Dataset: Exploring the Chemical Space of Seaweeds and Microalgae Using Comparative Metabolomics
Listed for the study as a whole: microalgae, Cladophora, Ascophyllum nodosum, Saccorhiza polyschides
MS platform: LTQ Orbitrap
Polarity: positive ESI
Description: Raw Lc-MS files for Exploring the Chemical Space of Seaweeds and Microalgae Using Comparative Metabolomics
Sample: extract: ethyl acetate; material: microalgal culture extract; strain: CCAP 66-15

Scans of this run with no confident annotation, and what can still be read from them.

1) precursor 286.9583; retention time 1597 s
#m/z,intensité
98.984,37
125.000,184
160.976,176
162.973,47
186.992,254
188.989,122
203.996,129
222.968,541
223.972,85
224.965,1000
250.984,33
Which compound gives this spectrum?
Tentative composition C6H13Cl3O4P+. What was isolated is the M+2 isotope of that ion.

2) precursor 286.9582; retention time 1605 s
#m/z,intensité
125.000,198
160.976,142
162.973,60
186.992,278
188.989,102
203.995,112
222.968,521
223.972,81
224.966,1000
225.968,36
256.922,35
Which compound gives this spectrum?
Tentative composition C6H13Cl3O4P+. What was isolated is the M+2 isotope of that ion.

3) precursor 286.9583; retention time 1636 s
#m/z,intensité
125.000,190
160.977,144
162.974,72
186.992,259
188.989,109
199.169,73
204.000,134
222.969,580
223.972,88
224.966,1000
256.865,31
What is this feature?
Reads as inorganic or metal-containing ion. Estimated probability 0.80.

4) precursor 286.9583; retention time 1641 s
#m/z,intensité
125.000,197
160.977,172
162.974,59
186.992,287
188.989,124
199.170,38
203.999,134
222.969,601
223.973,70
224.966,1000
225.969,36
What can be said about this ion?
Reads as inorganic or metal-containing ion. Estimated probability 0.80.

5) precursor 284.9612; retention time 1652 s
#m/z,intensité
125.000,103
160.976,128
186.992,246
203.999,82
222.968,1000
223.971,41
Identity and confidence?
Tentatively Tris(2-chloroethyl) phosphate, O=P(OCCCl)(OCCCl)OCCCl or a related isomer (C6H12Cl3O4P, [M+H]+). Estimated probability 0.55.
Structure candidates for C6H12Cl3O4P [M+H]+, most likely first: Tris(2-chloroethyl) phosphate, O=P(OCCCl)(OCCCl)OCCCl, p=42%; not listed, p=58%

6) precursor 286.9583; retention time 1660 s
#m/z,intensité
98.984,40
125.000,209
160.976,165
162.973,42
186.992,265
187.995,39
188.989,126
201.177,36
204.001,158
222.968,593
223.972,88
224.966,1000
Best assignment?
The ion is C6H13Cl3O4P+. What was isolated is the M+2 isotope of that ion.

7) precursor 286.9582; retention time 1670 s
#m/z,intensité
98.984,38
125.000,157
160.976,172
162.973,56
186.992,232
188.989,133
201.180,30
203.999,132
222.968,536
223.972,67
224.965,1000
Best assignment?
Reads as inorganic or metal-containing ion. Estimated probability 0.80.

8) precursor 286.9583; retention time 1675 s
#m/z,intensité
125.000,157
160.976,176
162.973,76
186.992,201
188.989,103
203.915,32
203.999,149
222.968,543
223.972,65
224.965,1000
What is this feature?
Reads as inorganic or metal-containing ion. Estimated probability 0.80.

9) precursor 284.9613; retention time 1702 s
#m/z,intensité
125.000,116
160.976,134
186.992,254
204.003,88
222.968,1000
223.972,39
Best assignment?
Tentatively Tris(2-chloroethyl) phosphate, O=P(OCCCl)(OCCCl)OCCCl or a related isomer (C6H12Cl3O4P, [M+H]+). Estimated probability 0.55.
Structure candidates for C6H12Cl3O4P [M+H]+, most likely first: Tris(2-chloroethyl) phosphate, O=P(OCCCl)(OCCCl)OCCCl, p=42%; not listed, p=58%

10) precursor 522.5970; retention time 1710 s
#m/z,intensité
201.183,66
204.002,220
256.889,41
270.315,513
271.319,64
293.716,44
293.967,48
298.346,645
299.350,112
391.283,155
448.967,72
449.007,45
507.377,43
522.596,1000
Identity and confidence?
The ion is C36H76N+. A better scan would help confirm this. Estimated probability 0.91.
Peaks: 270.315 = C18H40N+; 298.346 = C20H44N+; 522.596 = C36H76N+ precursor

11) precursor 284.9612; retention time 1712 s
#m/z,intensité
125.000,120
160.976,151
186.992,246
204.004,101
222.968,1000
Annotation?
Tentatively Tris(2-chloroethyl) phosphate, O=P(OCCCl)(OCCCl)OCCCl or a related isomer (C6H12Cl3O4P, [M+H]+). Estimated probability 0.55.
Structure candidates for C6H12Cl3O4P [M+H]+, most likely first: Tris(2-chloroethyl) phosphate, O=P(OCCCl)(OCCCl)OCCCl, p=43%; not listed, p=57%

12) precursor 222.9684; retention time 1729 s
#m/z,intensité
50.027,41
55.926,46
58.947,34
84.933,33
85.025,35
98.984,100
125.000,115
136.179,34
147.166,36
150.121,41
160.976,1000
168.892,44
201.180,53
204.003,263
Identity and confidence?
Tentatively Bis(2-chloroethyl) phosphate, O=P(O)(OCCCl)OCCCl or a related isomer (C4H9Cl2O4P, [M+H]+). A better scan would help confirm this. Estimated probability 0.62.
Structure candidates for C4H9Cl2O4P [M+H]+, most likely first: Bis(2-chloroethyl) phosphate, O=P(O)(OCCCl)OCCCl, p=27%; not listed, p=73%

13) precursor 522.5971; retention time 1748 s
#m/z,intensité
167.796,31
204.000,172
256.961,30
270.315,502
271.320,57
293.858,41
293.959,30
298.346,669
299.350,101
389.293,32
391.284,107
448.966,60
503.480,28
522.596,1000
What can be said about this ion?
Tentative composition C36H76N+. This spectrum alone may not be enough to confirm it. Estimated probability 0.77.
Peaks: 270.315 = C18H40N+; 298.346 = C20H44N+; 522.596 = C36H76N+ precursor

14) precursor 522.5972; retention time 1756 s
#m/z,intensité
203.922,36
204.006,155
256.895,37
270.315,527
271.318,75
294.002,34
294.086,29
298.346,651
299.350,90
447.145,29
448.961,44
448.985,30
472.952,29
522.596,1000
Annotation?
Tentative composition C36H76N+. This spectrum alone may not be enough to confirm it. Estimated probability 0.82.
Peaks: 270.315 = C18H40N+; 298.346 = C20H44N+; 522.596 = C36H76N+ precursor

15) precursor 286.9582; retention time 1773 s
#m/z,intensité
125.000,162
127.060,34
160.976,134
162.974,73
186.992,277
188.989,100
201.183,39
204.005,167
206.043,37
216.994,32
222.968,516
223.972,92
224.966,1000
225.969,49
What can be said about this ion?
Reads as inorganic or metal-containing ion. Estimated probability 0.80.

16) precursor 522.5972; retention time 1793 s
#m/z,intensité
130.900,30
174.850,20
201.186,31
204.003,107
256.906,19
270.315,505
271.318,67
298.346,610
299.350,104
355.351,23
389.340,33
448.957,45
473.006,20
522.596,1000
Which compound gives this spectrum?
Tentative composition C36H76N+. This spectrum alone may not be enough to confirm it. Estimated probability 0.75.
Peaks: 270.315 = C18H40N+; 298.346 = C20H44N+; 522.596 = C36H76N+ precursor

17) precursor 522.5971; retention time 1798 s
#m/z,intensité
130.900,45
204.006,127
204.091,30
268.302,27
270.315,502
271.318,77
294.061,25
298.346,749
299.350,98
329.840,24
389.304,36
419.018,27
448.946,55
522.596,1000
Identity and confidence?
Tentative composition C36H76N+. This spectrum alone may not be enough to confirm it. Estimated probability 0.73.
Peaks: 270.315 = C18H40N+; 298.346 = C20H44N+; 522.596 = C36H76N+ precursor

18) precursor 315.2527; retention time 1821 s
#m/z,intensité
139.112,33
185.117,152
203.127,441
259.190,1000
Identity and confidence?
Likely Dibutyl sebacate, CCCCOC(=O)CCCCCCCCC(=O)OCCCC (C18H34O4, [M+H]+). Class: Fatty Acyls. Estimated probability 0.87.
Structure candidates for C18H34O4 [M+H]+, most likely first: Dibutyl sebacate, CCCCOC(=O)CCCCCCCCC(=O)OCCCC, p=87%; not listed, p=13%
Peaks: 185.117 = C10H17O3+; 203.127 = C10H19O4+; 259.190 = C14H27O4+

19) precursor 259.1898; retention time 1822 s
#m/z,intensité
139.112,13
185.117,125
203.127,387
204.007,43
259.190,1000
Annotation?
Ion C14H27O4+, likely [M+H]+ of C14H26O4; structure open. A better scan would help confirm this. Estimated probability 0.79.
Structure candidates for C14H26O4 [M+H]+, most likely first: dibutyladipate, CCCCOC(=O)CCCCC(=O)OCCCC, p=8%; Diisobutyl adipate, CC(C)COC(=O)CCCCC(=O)OCC(C)C, p=4%; 10-butoxy-10-oxodecanoic acid, CCCCOC(=O)CCCCCCCCC(=O)O (in silico), p=3%; not listed, p=85%
Peaks: 185.117 = C10H17O3+; 203.127 = C10H19O4+; 259.190 = C14H27O4+ precursor

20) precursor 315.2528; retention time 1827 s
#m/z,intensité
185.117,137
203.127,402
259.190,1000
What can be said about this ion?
Likely Dibutyl sebacate, CCCCOC(=O)CCCCCCCCC(=O)OCCCC (C18H34O4, [M+H]+). Class: Fatty Acyls. Estimated probability 0.87.
Structure candidates for C18H34O4 [M+H]+, most likely first: Dibutyl sebacate, CCCCOC(=O)CCCCCCCCC(=O)OCCCC, p=87%; not listed, p=13%
Peaks: 185.117 = C10H17O3+; 203.127 = C10H19O4+; 259.190 = C14H27O4+

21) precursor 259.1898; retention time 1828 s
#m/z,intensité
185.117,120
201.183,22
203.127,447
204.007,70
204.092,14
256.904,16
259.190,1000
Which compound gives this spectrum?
Ion C14H27O4+, likely [M+H]+ of C14H26O4; structure open. A better scan would help confirm this. Estimated probability 0.74.
Structure candidates for C14H26O4 [M+H]+, most likely first: dibutyladipate, CCCCOC(=O)CCCCC(=O)OCCCC, p=7%; Diisobutyl adipate, CC(C)COC(=O)CCCCC(=O)OCC(C)C, p=3%; 10-butoxy-10-oxodecanoic acid, CCCCOC(=O)CCCCCCCCC(=O)O (in silico), p=3%; not listed, p=87%
Peaks: 185.117 = C10H17O3+; 203.127 = C10H19O4+; 259.190 = C14H27O4+ precursor

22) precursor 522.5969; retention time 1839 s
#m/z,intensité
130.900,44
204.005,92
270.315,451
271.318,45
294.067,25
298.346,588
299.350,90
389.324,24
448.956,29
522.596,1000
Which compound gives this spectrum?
Ranked ion formulas (unconfirmed): C36H76N+ (37% of fragment height). Assuming C36H76N+: assigned ions: 298.346 C20H44N+, 270.315 C18H40N+.

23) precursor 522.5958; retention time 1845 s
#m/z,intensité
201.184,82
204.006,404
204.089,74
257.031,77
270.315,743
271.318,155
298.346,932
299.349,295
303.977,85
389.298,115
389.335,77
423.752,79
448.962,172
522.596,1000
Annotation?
The ion is C36H76N+. Class: Organonitrogen compounds. A better scan would help confirm this. Estimated probability 0.97.
Peaks: 270.315 = C18H40N+; 298.346 = C20H44N+; 522.596 = C36H76N+ precursor

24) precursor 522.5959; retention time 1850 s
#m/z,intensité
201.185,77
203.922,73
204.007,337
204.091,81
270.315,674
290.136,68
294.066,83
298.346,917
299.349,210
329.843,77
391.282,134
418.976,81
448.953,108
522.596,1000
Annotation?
The ion is C36H76N+. Class: Organonitrogen compounds. A better scan would help confirm this. Estimated probability 0.97.
Peaks: 270.315 = C18H40N+; 298.346 = C20H44N+; 522.596 = C36H76N+ precursor

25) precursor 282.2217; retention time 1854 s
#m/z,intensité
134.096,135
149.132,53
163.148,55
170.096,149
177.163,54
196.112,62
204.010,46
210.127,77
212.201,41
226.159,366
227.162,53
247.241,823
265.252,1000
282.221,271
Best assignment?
Ion C20H28N+, likely [M+H]+ of C20H27N; structure open. Some main peaks are unassigned, so the spectrum may be mixed.

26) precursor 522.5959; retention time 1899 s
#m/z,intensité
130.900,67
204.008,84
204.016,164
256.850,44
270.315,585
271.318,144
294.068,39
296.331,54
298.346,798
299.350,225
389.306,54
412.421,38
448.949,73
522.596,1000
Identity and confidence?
Ranked ion formulas (unconfirmed): C36H76N+ (31% of fragment height).

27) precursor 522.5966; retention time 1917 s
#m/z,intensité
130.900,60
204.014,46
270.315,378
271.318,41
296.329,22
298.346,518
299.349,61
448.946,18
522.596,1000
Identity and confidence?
Ranked ion formulas (unconfirmed): C36H76N+ (39% of fragment height). Assuming C36H76N+: peaks explained: 298.346 C20H44N+, 270.315 C18H40N+.

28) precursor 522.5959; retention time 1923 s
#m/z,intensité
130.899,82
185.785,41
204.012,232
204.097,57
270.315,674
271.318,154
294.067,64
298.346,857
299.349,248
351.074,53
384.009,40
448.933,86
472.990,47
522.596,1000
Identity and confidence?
Ranked ion formulas (unconfirmed): C36H76N+ (27% of fragment height).

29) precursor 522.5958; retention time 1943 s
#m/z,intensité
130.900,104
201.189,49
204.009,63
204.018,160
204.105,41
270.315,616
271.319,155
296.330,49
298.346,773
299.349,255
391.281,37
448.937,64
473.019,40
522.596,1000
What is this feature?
Tentative composition C36H76N+. This spectrum alone may not be enough to confirm it. Estimated probability 0.57.
Peaks: 270.315 = C18H40N+; 298.346 = C20H44N+; 522.596 = C36H76N+ precursor
